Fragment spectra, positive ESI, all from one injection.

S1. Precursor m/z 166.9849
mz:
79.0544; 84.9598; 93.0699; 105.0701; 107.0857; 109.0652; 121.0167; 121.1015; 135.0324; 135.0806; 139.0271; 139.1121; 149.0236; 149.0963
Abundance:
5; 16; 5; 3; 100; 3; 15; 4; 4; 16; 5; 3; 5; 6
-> Unassigned. Observed at 16.6 min.

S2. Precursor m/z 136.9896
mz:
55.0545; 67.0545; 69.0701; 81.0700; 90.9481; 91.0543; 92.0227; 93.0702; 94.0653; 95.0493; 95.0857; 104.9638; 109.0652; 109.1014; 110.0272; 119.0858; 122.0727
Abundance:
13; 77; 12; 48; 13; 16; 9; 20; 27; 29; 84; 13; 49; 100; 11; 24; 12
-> Likely iron adduct ion: FeC2H9O3+. This scan alone may not settle the call. Observed at 16.8 min.

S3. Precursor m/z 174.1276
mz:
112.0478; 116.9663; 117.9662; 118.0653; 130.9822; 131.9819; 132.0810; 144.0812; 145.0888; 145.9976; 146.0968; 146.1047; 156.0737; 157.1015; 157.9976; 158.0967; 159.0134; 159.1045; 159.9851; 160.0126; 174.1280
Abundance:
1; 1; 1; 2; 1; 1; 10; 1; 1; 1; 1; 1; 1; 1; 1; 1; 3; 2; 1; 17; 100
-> C12H16N+; most likely C12H15N as [M+H]+. No structure assigned. Observed at 16.8 min.

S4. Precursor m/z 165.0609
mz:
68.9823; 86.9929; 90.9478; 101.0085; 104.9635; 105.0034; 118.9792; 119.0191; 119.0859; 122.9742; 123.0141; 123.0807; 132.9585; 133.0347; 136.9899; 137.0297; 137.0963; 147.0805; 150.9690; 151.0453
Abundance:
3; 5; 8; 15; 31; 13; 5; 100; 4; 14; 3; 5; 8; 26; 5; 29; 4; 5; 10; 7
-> Likely magnesium adduct ion: MgC4H13O5+. Observed at 16.5 min.

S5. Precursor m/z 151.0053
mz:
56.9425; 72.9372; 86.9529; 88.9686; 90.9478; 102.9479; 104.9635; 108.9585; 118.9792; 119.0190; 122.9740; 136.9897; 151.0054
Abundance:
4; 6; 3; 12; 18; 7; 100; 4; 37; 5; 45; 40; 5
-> Likely inorganic or metal-containing ion. Observed at 16.5 min.

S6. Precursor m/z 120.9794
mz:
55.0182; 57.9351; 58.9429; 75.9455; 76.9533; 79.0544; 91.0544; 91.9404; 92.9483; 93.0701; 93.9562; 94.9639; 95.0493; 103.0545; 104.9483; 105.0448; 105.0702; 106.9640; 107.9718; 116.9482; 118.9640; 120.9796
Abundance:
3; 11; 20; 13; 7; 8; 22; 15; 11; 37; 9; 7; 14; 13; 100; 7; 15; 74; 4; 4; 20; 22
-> Likely inorganic or metal-containing ion. Observed at 16.8 min.

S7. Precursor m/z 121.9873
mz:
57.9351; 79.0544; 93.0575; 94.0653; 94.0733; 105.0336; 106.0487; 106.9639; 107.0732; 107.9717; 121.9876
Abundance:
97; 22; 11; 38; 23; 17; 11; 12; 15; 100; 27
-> Unassigned. Observed at 16.5 min.

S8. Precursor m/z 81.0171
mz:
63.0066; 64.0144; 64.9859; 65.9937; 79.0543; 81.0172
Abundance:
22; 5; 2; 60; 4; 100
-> Mass differences fit H2O to 63.0066. Observed at 16.7 min.

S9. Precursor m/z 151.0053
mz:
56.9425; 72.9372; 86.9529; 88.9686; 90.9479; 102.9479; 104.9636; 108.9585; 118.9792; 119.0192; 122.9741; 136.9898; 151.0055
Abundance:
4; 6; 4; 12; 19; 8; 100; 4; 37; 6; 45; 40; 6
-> Likely inorganic or metal-containing ion. Observed at 16.7 min.

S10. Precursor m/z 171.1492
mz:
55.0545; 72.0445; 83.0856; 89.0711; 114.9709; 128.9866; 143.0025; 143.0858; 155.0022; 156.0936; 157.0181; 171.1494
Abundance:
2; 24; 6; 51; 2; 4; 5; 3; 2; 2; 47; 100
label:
-; C3H6NO+; C6H11+; C3H9N2O+; -; -; -; -; -; -; -; C9H19N2O+ (precursor)
-> [M+H]+ of C9H18N2O; best candidate, uncertain: 3-Cyclohexyl-1,1-dimethylurea, CN(C)C(=O)NC1CCCCC1. Observed at 16.5 min.
Structure candidates for C9H18N2O [M+H]+, most likely first: 3-Cyclohexyl-1,1-dimethylurea, CN(C)C(=O)NC1CCCCC1 0.53 | other 0.47

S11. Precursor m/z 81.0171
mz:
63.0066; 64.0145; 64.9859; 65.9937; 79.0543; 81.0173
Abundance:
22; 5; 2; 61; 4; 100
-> Mass differences fit H2O to 63.0066. Observed at 16.5 min.

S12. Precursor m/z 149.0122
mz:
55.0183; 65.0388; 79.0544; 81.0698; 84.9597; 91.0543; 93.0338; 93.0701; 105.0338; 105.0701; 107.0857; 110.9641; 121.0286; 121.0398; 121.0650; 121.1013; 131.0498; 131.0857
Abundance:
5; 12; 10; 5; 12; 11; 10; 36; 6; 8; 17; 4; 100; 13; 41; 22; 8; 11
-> Unassigned. Observed at 16.8 min.

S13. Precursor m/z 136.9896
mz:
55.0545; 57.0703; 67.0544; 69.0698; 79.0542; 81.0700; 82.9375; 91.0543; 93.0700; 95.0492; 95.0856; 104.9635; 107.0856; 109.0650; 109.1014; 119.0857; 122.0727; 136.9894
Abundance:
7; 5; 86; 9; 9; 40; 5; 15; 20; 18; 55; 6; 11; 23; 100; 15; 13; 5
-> Likely iron adduct ion: FeC2H9O3+. This scan alone may not settle the call. Observed at 16.6 min.

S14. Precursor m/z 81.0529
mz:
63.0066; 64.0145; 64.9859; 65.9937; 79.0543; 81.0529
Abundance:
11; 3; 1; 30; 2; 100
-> Ion formula probably C5H6N+. What was isolated is the M+1 isotope of that ion. Observed at 16.5 min.

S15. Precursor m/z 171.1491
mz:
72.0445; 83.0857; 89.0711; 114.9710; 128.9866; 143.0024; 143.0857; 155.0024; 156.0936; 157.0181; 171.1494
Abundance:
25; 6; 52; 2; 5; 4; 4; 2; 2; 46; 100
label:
C3H6NO+; C6H11+; C3H9N2O+; -; -; -; -; -; -; -; C9H19N2O+ (precursor)
-> [M+H]+ of C9H18N2O; best candidate, uncertain: 3-Cyclohexyl-1,1-dimethylurea, CN(C)C(=O)NC1CCCCC1. Observed at 16.7 min.
Structure candidates for C9H18N2O [M+H]+, most likely first: 3-Cyclohexyl-1,1-dimethylurea, CN(C)C(=O)NC1CCCCC1 0.53 | other 0.47

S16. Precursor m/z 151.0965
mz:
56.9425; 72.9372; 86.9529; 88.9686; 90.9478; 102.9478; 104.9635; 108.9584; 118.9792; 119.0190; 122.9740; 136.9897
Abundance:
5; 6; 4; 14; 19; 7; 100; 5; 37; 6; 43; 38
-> C6H15O4+; most likely C6H14O4 as [M+H]+. No structure assigned. Some main peaks are unassigned, so the spectrum may be mixed. Observed at 16.7 min.

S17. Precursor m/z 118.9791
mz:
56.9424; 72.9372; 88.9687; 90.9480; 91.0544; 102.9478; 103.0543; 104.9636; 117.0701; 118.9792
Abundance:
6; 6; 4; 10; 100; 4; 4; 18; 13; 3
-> Not annotated. Observed at 16.8 min.

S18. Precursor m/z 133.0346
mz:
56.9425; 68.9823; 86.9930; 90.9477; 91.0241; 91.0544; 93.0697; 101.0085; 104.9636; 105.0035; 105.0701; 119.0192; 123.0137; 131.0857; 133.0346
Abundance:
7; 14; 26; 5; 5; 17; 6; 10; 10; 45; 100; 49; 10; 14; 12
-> Likely magnesium adduct ion: MgC3H9O4+. Observed at 16.8 min.

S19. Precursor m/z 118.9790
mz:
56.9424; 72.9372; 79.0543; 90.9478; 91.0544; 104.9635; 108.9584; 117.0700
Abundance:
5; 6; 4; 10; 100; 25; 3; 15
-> No annotation. Observed at 16.6 min.

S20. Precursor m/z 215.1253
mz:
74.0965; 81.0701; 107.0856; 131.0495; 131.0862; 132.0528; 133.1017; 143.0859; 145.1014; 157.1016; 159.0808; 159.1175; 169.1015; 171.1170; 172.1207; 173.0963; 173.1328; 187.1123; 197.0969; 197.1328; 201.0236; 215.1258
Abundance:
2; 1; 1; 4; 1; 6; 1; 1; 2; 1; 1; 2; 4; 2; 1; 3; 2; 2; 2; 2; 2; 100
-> Ion formula probably C14H16NO+. What was isolated is the M+1 isotope of that ion. Observed at 16.6 min.

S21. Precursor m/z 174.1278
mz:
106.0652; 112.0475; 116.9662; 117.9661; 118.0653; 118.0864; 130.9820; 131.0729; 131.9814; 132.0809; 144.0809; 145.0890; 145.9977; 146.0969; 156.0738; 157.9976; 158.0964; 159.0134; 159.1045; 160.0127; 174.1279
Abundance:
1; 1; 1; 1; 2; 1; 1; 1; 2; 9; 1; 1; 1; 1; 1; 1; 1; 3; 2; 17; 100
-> C12H16N+; most likely C12H15N as [M+H]+. No structure assigned. Observed at 16.6 min.

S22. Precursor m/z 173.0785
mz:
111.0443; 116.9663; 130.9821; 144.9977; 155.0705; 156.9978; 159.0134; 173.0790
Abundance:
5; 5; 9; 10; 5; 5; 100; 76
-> Ion formula probably C6H14NaO4+. This ion alone may not settle the call. Some main peaks are unassigned, so the spectrum may be mixed. Observed at 16.8 min.

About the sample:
MS platform: Q Exactive HF
Material: river surface water
Method: LC-HRMS Q Exactive HF, positive mode
Setting: river, Luxembourg monitoring
Extract: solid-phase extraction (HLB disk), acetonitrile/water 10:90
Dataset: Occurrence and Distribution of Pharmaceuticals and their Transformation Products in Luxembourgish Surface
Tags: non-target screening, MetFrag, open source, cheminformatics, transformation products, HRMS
